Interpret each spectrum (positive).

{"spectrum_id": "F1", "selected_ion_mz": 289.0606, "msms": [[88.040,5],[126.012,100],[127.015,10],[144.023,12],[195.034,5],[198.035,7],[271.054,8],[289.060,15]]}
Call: Tentative formulas, best first: C9H13N4O5S+ 0.51. If right, neutral C9H12N4O5S, [M+H]+. Under C9H13N4O5S+: peaks explained: 195.034 C7H7N4OS+, 144.023 C4H6N3OS+, 126.012 C4H4N3S+, 88.040 C3H6NO2+. tR 0.8 min.

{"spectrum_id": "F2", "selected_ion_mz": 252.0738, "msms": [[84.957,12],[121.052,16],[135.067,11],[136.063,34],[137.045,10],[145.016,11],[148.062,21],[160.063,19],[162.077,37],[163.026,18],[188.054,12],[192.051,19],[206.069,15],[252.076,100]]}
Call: Losses from the precursor: CH2O2 to 206.069, C2H4O2 to 192.051. Tentative formulas, best first: C9H10N5O4+ 0.86. If right, neutral C9H9N5O4, [M+H]+. Under C9H10N5O4+: peaks explained: 192.051 C7H6N5O2+, 162.077 C7H8N5+, 160.063 C7H6N5+, 148.062 C6H6N5+, 137.045 C5H5N4O+, 135.067 C6H7N4+. tR 0.8 min.

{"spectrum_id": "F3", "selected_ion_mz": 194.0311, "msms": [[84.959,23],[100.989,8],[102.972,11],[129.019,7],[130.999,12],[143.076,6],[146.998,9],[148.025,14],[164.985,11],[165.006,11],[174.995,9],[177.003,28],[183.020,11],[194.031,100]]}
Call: Tentative composition C6H12NO2S2+. tR 0.9 min.

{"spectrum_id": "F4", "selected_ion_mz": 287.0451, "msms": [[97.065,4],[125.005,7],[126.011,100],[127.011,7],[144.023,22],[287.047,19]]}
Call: Tentative composition C9H11N4O5S+. tR 0.9 min.
Peak formulas, by exact mass: 287.047 precursor; 144.023 C4H6N3OS+; 126.011 C4H4N3S+; 125.005 C6H5OS+; 97.065 C6H9O+

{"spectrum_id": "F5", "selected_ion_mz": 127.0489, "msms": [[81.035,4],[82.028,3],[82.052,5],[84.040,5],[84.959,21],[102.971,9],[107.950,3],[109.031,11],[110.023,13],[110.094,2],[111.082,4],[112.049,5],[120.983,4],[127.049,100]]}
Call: Losses from the precursor: NH3 to 110.023, CH3NO to 82.028. tR 1.6 min.

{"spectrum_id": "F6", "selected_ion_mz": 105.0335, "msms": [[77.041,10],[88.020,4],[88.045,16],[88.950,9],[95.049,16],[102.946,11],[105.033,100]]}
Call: The ion is C7H5O+. Possibly formed in the source. tR 2.2 min.

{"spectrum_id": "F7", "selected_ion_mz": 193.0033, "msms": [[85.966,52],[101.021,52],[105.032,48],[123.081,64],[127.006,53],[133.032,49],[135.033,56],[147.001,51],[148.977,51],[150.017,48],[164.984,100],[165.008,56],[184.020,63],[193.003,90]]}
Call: Losses from the precursor: CO to 165.008. tR 2.4 min.

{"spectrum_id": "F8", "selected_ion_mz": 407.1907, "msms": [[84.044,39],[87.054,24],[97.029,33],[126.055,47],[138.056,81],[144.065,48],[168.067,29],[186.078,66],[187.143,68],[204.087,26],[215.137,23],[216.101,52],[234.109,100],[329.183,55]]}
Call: By mass alone: 144.065 C6H10NO3+, 97.029 C5H5O2+, 84.044 C4H6NO+. Possible markers: 84.044 (glutamate or glutamine fragment). tR 2.4 min.

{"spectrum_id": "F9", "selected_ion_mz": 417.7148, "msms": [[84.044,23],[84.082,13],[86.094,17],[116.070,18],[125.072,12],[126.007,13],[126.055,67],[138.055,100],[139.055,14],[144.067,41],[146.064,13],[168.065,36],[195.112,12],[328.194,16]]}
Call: By mass alone: 138.055 C7H8NO2+, 126.055 C6H8NO2+, 84.044 C4H6NO+. Possible markers: 84.044 (glutamate or glutamine fragment). tR 2.5 min.

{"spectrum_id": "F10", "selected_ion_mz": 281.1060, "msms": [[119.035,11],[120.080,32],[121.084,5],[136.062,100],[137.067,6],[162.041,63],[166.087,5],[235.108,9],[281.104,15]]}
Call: By mass alone: 119.035 C5H3N4+. tR 2.6 min.

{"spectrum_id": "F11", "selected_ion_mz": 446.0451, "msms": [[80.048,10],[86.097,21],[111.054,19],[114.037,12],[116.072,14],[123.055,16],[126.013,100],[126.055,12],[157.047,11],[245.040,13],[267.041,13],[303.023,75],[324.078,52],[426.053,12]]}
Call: Tentative formulas, best first: C14H16N5O8S2+ 0.57. If right, neutral C14H15N5O8S2, [M+H]+. Under C14H16N5O8S2+: main product ions: 324.078 C12H14N5O4S+, 303.023 C9H11N4O4S2+, 267.041 C6H11N4O6S+, 245.040 C8H9N2O7+, 126.055 C6H8NO2+, 126.013 C4H4N3S+, 123.055 C6H7N2O+, 116.072 C5H10NO2+, 114.037 C5H8NS+. tR 2.6 min.

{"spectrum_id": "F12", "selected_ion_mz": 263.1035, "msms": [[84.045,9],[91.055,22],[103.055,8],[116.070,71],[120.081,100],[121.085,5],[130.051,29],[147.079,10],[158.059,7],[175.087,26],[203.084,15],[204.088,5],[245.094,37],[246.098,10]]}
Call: The ion is C13H15N2O4+. This scan alone may not settle the call. tR 2.7 min.

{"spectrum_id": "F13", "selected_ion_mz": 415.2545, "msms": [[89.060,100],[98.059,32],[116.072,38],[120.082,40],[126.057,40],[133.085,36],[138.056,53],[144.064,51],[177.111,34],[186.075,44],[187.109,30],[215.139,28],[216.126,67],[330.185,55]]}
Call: By mass alone: 89.060 C4H9O2+. Possible markers: 89.060 (polyethylene glycol unit). tR 2.8 min.

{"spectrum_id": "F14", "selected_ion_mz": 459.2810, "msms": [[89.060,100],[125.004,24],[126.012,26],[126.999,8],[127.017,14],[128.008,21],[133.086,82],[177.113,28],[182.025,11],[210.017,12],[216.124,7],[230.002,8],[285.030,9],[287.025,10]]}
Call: [M+H]+ of C20H42O11, probably decaethylene glycol, OCCOCCOCCOCCOCCOCCOCCOCCOCCOCCO. Class: Organooxygen compounds. tR 2.8 min.
Possible structures for C20H42O11 [M+H]+ (probability): decaethylene glycol, OCCOCCOCCOCCOCCOCCOCCOCCOCCOCCO, p=81%; none of these, p=19%
Peak formulas, by exact mass: 177.113 C8H17O4+ (piece *CCOCCOCCOCCO); 133.086 C6H13O3+ (piece *CCOCCOCCO); 89.060 C4H9O2+ (piece *CCOCCO)

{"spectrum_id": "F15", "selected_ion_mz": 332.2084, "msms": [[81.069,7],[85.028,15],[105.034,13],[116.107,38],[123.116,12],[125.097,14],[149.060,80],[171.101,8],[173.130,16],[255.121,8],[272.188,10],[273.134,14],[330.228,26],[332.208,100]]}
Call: Losses from the precursor: C3H9N to 273.134. By mass alone: 123.116 C9H15+, 116.107 C6H14NO+, 85.028 C4H5O2+. tR 2.8 min.

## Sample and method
Sample origin: Homo sapiens
MS platform: maXis
Run details: cesarean delivery: No; extract: 90% ethanol; material: stool; clinical group: rotavirus vaccine responder; treatment: antibiotic use: <1 month
Data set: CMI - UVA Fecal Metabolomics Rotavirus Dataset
